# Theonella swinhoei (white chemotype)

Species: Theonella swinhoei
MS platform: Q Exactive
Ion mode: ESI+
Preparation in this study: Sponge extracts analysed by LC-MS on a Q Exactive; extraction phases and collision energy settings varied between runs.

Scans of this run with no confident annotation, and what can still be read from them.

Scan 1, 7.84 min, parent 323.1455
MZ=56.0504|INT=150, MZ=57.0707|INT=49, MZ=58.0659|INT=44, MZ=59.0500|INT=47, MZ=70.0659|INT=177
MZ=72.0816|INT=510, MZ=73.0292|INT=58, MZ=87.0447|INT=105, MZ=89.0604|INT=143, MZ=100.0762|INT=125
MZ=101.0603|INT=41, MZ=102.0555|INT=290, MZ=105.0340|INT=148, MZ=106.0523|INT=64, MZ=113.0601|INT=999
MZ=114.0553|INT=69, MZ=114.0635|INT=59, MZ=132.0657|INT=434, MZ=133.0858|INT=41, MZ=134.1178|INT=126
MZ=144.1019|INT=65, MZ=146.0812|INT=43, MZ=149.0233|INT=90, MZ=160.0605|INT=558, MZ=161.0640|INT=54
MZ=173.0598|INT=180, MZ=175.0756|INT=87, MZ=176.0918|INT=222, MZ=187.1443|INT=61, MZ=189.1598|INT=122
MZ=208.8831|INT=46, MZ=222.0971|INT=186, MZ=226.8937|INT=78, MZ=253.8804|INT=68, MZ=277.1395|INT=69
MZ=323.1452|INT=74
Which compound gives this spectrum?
Fragments with one fitting formula: 134.1178 C6H16NO2+, 132.0657 C5H10NO3+, 114.0553 C5H8NO2+, 113.0601 C6H9O2+, 102.0555 C4H8NO2+, 100.0762 C5H10NO+, 89.0604 C4H9O2+, 87.0447 C4H7O2+, 73.0292 C3H5O2+, 72.0816 C4H10N+, 70.0659 C4H8N+, 56.0504 C3H6N+. Often a marker: 70.0659 (proline immonium); isomers are possible. No confident formula. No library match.

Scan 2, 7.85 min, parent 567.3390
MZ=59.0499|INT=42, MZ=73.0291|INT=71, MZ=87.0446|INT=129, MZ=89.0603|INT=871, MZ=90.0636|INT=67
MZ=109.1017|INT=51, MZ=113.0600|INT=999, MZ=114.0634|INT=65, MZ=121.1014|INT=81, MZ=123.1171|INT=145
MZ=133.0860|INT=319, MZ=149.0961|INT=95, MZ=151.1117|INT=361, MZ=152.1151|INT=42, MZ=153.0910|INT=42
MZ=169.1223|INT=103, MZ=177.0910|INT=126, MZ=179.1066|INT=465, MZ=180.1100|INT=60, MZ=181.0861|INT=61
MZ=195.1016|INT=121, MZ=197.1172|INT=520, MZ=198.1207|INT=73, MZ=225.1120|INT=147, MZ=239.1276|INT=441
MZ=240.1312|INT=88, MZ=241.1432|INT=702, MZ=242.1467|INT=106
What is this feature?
Fragments with one fitting formula: 123.1171 C9H15+, 121.1014 C9H13+, 113.0600 C6H9O2+, 109.1017 C8H13+, 89.0603 C4H9O2+, 87.0446 C4H7O2+, 73.0291 C3H5O2+. Often a marker: 89.0603 (polyethylene glycol unit); isomers are possible. No confident formula. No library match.

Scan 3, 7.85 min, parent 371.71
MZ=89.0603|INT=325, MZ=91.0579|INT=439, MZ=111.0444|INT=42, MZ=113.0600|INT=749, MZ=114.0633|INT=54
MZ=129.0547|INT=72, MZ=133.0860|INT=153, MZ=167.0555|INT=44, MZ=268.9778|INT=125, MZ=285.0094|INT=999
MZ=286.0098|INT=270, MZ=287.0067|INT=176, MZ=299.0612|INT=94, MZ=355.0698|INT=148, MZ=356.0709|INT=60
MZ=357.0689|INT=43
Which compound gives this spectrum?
Fragments with one fitting formula: 113.0600 C6H9O2+, 89.0603 C4H9O2+. Often a marker: 89.0603 (polyethylene glycol unit); isomers are possible. No confident formula. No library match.

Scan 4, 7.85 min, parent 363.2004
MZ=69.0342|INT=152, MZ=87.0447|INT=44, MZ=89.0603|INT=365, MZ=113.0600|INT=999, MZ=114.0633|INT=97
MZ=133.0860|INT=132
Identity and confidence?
Fragments with one fitting formula: 113.0600 C6H9O2+, 89.0603 C4H9O2+, 69.0342 C4H5O+. Often a marker: 89.0603 (polyethylene glycol unit); isomers are possible. No confident formula. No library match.

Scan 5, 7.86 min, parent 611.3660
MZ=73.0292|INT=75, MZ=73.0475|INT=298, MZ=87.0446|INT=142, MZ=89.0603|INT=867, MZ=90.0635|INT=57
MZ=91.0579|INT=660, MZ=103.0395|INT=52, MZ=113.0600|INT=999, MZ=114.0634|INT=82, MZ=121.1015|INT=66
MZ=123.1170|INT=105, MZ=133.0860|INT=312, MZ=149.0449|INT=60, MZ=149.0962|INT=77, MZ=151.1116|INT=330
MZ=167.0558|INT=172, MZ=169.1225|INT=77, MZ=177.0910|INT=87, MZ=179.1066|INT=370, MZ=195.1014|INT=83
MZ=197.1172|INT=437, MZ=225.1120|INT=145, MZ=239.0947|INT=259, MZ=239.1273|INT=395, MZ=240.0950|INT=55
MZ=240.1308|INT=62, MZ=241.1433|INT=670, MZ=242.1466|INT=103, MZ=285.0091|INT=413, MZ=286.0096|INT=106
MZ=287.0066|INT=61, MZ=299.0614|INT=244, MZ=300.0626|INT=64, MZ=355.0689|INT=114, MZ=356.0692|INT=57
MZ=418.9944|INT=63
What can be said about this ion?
Fragments with one fitting formula: 123.1170 C9H15+, 121.1015 C9H13+, 113.0600 C6H9O2+, 103.0395 C4H7O3+, 89.0603 C4H9O2+, 87.0446 C4H7O2+, 73.0292 C3H5O2+. Often a marker: 89.0603 (polyethylene glycol unit); isomers are possible. No confident formula. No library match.

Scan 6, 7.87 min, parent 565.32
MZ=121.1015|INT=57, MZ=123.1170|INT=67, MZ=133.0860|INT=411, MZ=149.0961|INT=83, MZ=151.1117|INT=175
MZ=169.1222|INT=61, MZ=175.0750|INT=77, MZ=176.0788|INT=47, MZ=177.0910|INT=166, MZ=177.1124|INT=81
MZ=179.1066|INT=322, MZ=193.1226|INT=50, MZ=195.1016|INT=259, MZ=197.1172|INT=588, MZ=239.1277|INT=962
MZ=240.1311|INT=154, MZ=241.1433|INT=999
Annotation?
Fragments with one fitting formula: 123.1170 C9H15+, 121.1015 C9H13+. No confident formula. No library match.

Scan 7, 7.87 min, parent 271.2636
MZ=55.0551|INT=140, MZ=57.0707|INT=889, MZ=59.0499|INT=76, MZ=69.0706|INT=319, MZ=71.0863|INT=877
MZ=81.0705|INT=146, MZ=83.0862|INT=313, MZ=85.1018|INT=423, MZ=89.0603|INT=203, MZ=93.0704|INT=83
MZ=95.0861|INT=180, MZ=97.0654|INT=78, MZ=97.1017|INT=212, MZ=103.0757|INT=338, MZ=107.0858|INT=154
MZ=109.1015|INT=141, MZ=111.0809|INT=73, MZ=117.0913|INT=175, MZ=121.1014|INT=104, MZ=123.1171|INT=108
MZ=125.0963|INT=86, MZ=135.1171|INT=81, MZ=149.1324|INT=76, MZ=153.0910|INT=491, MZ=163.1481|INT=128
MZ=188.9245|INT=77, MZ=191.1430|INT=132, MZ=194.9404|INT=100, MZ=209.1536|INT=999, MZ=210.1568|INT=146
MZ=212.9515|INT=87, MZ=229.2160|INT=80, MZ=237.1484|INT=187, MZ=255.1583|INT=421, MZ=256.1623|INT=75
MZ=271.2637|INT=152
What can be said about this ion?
Fragments with one fitting formula: 117.0913 C6H13O2+, 103.0757 C5H11O2+, 97.1017 C7H13+, 89.0603 C4H9O2+, 85.1018 C6H13+, 83.0862 C6H11+, 71.0863 C5H11+, 69.0706 C5H9+, 59.0499 C3H7O+, 57.0707 C4H9+, 55.0551 C4H7+. Often a marker: 89.0603 (polyethylene glycol unit); isomers are possible. No confident formula. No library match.

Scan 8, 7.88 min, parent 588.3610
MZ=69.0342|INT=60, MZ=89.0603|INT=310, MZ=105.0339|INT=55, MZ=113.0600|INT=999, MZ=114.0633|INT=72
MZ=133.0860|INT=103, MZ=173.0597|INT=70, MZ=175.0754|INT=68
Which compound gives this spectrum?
Fragments with one fitting formula: 113.0600 C6H9O2+, 89.0603 C4H9O2+, 69.0342 C4H5O+. Often a marker: 89.0603 (polyethylene glycol unit); isomers are possible. No confident formula. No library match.

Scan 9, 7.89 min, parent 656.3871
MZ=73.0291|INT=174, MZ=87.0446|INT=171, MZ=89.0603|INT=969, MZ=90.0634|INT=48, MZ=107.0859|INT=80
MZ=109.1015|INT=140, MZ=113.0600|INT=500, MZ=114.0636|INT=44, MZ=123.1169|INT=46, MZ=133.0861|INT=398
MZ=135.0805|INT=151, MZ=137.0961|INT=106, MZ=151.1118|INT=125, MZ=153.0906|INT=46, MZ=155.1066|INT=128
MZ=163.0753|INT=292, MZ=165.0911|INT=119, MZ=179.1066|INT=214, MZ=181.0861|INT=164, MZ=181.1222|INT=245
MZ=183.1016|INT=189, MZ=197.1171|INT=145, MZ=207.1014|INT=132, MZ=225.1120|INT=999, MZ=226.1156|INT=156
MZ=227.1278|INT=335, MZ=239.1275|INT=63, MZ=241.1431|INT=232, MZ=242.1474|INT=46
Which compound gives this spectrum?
Fragments with one fitting formula: 113.0600 C6H9O2+, 109.1015 C8H13+, 107.0859 C8H11+, 89.0603 C4H9O2+, 87.0446 C4H7O2+, 73.0291 C3H5O2+. Often a marker: 89.0603 (polyethylene glycol unit); isomers are possible. No confident formula. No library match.

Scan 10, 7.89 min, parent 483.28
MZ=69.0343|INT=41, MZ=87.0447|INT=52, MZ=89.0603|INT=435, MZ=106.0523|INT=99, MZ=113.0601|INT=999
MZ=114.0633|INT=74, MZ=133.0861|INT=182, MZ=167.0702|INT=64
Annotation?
Fragments with one fitting formula: 113.0601 C6H9O2+, 89.0603 C4H9O2+, 87.0447 C4H7O2+. Often a marker: 89.0603 (polyethylene glycol unit); isomers are possible. No confident formula. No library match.

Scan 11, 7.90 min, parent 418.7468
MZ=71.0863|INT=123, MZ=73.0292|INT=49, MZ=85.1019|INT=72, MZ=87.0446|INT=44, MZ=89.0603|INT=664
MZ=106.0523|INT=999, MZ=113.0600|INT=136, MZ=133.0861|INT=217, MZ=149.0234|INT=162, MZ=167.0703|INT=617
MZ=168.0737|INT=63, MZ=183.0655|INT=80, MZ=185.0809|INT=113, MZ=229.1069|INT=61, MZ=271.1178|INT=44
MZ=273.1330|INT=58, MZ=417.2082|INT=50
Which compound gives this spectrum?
Fragments with one fitting formula: 113.0600 C6H9O2+, 89.0603 C4H9O2+, 85.1019 C6H13+, 71.0863 C5H11+. Often a marker: 89.0603 (polyethylene glycol unit); isomers are possible. No confident formula. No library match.

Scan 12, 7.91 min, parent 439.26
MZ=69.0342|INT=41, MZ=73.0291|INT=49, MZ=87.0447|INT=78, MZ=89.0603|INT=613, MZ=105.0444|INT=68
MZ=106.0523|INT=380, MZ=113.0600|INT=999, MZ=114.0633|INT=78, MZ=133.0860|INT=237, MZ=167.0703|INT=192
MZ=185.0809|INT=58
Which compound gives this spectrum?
Fragments with one fitting formula: 113.0600 C6H9O2+, 89.0603 C4H9O2+, 87.0447 C4H7O2+. Often a marker: 89.0603 (polyethylene glycol unit); isomers are possible. No confident formula. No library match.

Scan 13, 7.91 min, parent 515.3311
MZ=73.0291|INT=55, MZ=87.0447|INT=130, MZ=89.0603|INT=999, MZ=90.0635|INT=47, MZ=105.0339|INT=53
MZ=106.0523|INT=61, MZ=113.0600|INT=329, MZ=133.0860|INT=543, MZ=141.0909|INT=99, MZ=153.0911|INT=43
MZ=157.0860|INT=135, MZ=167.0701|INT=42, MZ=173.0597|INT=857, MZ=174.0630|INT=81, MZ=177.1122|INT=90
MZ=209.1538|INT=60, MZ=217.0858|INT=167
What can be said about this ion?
Fragments with one fitting formula: 113.0600 C6H9O2+, 89.0603 C4H9O2+, 87.0447 C4H7O2+, 73.0291 C3H5O2+. Often a marker: 89.0603 (polyethylene glycol unit); isomers are possible. No confident formula. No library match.

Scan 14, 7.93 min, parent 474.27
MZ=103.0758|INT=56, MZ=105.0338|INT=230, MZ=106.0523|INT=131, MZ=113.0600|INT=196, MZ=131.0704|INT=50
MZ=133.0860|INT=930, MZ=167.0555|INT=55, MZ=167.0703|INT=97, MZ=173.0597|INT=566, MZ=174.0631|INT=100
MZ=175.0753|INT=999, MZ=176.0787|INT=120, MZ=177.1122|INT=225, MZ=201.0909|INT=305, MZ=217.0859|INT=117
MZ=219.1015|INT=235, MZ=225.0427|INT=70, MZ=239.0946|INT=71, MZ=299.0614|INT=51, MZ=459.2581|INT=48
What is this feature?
Fragments with one fitting formula: 113.0600 C6H9O2+, 103.0758 C5H11O2+. No confident formula. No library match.

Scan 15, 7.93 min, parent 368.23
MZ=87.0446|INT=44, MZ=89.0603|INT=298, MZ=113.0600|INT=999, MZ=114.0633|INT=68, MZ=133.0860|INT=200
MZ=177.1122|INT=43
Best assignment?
Fragments with one fitting formula: 113.0600 C6H9O2+, 89.0603 C4H9O2+. Often a marker: 89.0603 (polyethylene glycol unit); isomers are possible. No confident formula. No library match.
